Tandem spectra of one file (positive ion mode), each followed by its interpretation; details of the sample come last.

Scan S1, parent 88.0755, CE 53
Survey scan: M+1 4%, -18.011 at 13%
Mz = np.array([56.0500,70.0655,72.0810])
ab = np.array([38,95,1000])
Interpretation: The ion is C4H10NO+. Elutes at 22.9 min.

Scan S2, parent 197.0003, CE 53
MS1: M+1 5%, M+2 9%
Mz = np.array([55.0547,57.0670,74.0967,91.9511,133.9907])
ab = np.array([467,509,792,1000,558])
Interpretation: Reads as inorganic or metal-containing ion. A better scan would help confirm this. Estimated probability 0.78. Elutes at 23.0 min.

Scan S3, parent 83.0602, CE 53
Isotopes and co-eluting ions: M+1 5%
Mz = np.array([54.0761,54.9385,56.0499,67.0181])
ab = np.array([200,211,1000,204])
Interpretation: C4H7N2+; most likely C4H6N2 as [M+H]+. No structure assigned. Estimated probability 0.77. Elutes at 23.0 min.
Ranked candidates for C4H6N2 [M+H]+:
  41% Fomepizole, Cc1cn[nH]c1
  11% 1-Methylimidazole, Cn1ccnc1
  5% 4-methylimidazole, Cc1cnc[nH]1
  43% other
Assigned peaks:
  56.0499 = C3H6N+ (HCN lost)

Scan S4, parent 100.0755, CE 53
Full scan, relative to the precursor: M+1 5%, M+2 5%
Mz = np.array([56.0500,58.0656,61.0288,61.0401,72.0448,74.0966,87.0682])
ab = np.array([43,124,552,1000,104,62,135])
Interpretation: The ion is C5H10NO+. Some main peaks are unassigned, so the spectrum may be mixed. Elutes at 23.1 min.

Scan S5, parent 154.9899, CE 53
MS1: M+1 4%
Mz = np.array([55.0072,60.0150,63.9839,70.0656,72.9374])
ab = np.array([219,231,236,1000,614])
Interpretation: Reads as inorganic or metal-containing ion. A better scan would help confirm this. Estimated probability 0.78. Elutes at 23.1 min.

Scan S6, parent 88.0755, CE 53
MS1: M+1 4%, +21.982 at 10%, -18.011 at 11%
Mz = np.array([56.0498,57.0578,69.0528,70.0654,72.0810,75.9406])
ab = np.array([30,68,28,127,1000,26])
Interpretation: C4H10NO+; most likely C4H9NO as [M+H]+. No structure assigned. Elutes at 23.2 min.

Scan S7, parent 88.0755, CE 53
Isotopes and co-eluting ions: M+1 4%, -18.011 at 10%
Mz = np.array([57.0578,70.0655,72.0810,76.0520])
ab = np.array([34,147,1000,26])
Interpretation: The ion is C4H10NO+. Elutes at 23.3 min.

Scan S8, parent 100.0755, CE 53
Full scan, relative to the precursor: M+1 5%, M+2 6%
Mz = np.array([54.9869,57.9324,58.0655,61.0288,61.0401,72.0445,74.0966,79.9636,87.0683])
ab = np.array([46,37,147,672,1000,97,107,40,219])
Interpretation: Tentative composition C5H10NO+. A better scan would help confirm this. Some main peaks are unassigned, so the spectrum may be mixed. Elutes at 23.3 min.

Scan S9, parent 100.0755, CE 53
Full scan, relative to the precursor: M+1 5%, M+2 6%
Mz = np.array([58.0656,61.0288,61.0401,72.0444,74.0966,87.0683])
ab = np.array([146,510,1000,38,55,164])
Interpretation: Tentative composition C5H10NO+. A better scan would help confirm this. Some main peaks are unassigned, so the spectrum may be mixed. Elutes at 23.4 min.

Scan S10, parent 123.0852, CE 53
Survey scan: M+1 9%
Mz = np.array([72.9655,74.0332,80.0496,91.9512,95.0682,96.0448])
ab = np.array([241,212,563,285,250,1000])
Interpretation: No formula scored well. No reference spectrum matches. Elutes at 23.4 min.

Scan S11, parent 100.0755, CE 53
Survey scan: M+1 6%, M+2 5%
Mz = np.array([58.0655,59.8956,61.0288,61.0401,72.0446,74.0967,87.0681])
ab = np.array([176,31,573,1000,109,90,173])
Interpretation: Tentative composition C5H10NO+. A better scan would help confirm this. Some main peaks are unassigned, so the spectrum may be mixed. Elutes at 23.5 min.

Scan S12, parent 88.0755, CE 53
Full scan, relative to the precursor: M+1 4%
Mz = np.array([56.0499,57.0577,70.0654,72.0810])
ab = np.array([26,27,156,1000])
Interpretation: C4H10NO+; most likely C4H9NO as [M+H]+. No structure assigned. Elutes at 23.6 min.

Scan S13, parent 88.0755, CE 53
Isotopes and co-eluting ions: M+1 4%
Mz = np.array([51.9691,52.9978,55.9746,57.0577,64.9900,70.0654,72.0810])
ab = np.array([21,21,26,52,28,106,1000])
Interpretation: C4H10NO+; most likely C4H9NO as [M+H]+. No structure assigned. Elutes at 23.7 min.

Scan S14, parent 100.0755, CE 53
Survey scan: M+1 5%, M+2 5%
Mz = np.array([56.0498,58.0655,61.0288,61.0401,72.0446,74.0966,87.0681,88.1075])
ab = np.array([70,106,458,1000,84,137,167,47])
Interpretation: The ion is C5H10NO+. Some main peaks are unassigned, so the spectrum may be mixed. Elutes at 23.7 min.

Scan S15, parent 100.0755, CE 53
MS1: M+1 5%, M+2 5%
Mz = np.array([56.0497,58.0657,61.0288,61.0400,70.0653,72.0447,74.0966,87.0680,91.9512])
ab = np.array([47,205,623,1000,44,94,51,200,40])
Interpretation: The ion is C5H10NO+. Some main peaks are unassigned, so the spectrum may be mixed. Elutes at 23.7 min.

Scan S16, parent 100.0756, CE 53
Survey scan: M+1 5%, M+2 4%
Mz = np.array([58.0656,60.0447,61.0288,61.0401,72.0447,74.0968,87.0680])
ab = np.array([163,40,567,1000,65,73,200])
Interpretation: The ion is C5H10NO+. Some main peaks are unassigned, so the spectrum may be mixed. Elutes at 23.8 min.

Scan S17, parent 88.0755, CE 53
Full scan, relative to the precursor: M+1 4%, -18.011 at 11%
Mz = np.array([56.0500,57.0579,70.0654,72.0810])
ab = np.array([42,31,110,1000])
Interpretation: C4H10NO+; most likely C4H9NO as [M+H]+. No structure assigned. Elutes at 24.0 min.

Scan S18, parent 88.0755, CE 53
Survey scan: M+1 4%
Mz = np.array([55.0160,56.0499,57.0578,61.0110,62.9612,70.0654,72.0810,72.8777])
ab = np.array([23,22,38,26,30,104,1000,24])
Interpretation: C4H10NO+; most likely C4H9NO as [M+H]+. No structure assigned. Elutes at 24.1 min.

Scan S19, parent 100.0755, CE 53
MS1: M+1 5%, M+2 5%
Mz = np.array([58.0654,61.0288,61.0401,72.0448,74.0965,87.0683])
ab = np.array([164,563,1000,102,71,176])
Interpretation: The ion is C5H10NO+. Some main peaks are unassigned, so the spectrum may be mixed. Elutes at 24.1 min.

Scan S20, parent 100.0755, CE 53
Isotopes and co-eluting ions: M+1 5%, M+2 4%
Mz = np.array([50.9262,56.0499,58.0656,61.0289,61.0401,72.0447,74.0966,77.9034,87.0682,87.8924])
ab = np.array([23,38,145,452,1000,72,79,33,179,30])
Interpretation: Tentative composition C5H10NO+. A better scan would help confirm this. Some main peaks are unassigned, so the spectrum may be mixed. Elutes at 24.2 min.

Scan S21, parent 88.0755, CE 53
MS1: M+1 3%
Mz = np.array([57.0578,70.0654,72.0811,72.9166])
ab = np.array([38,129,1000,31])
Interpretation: C4H10NO+; most likely C4H9NO as [M+H]+. No structure assigned. Elutes at 24.3 min.

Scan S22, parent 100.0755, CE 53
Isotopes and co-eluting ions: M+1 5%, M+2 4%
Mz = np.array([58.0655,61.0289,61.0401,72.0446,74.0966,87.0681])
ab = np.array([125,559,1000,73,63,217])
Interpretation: Tentative composition C5H10NO+. A better scan would help confirm this. Some main peaks are unassigned, so the spectrum may be mixed. Elutes at 24.4 min.

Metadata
Source: Rattus norvegicus
Mass spectrometer: Thermo Q Exactive Orbitrap
Health: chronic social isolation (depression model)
Material: serum
Dose: 15 mg/kg/day
Time: 3 weeks treatment
Treatment: fluoxetine
This injection: group: Chronic social isolation
Project: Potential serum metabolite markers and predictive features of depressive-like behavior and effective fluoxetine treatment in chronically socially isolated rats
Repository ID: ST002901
